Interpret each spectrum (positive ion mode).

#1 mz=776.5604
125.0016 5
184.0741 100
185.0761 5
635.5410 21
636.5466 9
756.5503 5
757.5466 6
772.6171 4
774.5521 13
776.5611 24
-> Tentative composition C45H79NO7P+. (p = 0.64). Retention 11.7 min.
Fragment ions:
  776.5611: C45H79NO7P+ (precursor)
  635.5410: C43H71O3+ (loss of C2H8NO4P)
  184.0741: C5H15NO4P+

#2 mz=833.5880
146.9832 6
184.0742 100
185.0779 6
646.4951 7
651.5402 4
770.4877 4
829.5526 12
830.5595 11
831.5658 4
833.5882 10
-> Tentative composition C46H84NNaO8P+. Class: Glycerophospholipids. The selected precursor is its M+1 isotope peak. (p = 0.75). Retention 11.8 min.

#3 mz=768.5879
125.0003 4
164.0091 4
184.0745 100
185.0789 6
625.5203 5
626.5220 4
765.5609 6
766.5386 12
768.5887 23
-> Likely the lipid PC O-36:4 (C44H82NO7P, [M+H]+). (p = 0.90). Retention 11.9 min.
Fragment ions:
  768.5887: C44H83NO7P+ (precursor)
  184.0745: C5H15NO4P+
  125.0003: C2H6O4P+

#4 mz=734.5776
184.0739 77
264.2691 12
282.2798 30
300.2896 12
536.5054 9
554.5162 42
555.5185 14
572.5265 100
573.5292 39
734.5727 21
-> Precursor loses C6H10O5 to 572.5265, C6H12O6 to 554.5162. No formula scored well. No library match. Retention 12.0 min.

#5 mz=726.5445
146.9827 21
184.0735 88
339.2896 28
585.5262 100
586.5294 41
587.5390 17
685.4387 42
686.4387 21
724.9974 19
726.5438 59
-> Tentative composition C41H77NO7P+. Class: Glycerophospholipids. This scan alone may not settle the call. (p = 0.75). Retention 12.2 min.
Fragment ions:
  726.5438: C41H77NO7P+ (precursor)
  587.5390: C39H71O3+ (loss of C2H6NO4P)
  585.5262: C39H69O3+ (loss of C2H8NO4P)
  339.2896: C21H39O3+
  184.0735: C5H15NO4P+

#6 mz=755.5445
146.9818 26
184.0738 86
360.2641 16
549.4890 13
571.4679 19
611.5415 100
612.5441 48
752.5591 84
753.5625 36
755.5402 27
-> No formula scored well. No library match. Retention 12.3 min.

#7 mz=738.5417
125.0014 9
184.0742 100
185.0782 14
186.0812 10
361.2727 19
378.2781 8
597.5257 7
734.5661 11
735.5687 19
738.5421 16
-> Tentative composition C42H77NO7P+. Class: Glycerophospholipids. (p = 0.69). Retention 12.6 min.
Fragment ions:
  738.5421: C42H77NO7P+ (precursor)
  597.5257: C40H69O3+ (loss of C2H8NO4P)
  378.2781: C19H41NO4P+
  184.0742: C5H15NO4P+

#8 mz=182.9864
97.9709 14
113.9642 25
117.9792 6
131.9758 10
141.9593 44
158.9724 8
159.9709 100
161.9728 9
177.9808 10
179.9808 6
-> Likely inorganic or metal-containing ion. (p = 0.80). Retention 13.4 min.

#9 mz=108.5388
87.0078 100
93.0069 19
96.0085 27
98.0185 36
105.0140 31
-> No formula scored well. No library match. Retention 14.6 min.

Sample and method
Source: Mus musculus
Instrument: maXis
Study design: Metabolomics of a mouse model of autism induced by maternal immune stimulation (poly I:C) in pregnant mice, with offspring or dams carrying or not Streptococcus colonization. Many tissues and biofluids (feces, brain, liver, placenta, intestine, serum, urine) were sampled.
Treatment: poly I:C, no Streptococcus
Material: colon
Title: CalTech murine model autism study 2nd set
